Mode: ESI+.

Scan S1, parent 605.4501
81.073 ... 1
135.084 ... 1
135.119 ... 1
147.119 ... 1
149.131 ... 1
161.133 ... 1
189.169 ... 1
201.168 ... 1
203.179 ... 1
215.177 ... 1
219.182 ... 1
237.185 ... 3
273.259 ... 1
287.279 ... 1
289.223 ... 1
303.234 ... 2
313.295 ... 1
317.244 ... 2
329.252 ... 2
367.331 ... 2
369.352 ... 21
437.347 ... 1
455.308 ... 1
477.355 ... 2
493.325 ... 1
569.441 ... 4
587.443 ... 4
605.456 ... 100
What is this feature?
Best ion formula, uncertain: C35H61N2O6+. (p = 0.56). Retention time: 9.2 min.
Fragment ions: m/z 161.133 C12H17+; m/z 215.177 C11H23N2O2+; m/z 237.185 C15H25O2+; m/z 273.259 C20H33+; m/z 303.234 C20H31O2+; m/z 317.244 C16H33N2O4+; m/z 367.331 C22H43N2O2+; m/z 369.352 C27H45+; m/z 477.355 C29H49O5+; m/z 587.443 C35H59N2O5+ (loss of H2O); m/z 605.456 C35H61N2O6+ precursor

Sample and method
Sample origin: Rattus norvegicus
Sample metadata: treatment: caloric restriction 40%; feeding state: Fed; time: 52 weeks of diet; method: reversed phase LC-QTOF; genotype: low capacity runner; material: plasma
Dataset: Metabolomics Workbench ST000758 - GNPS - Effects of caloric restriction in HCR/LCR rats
Keywords: Metabolomics Workbench, ST000758, MS analysis
Accession: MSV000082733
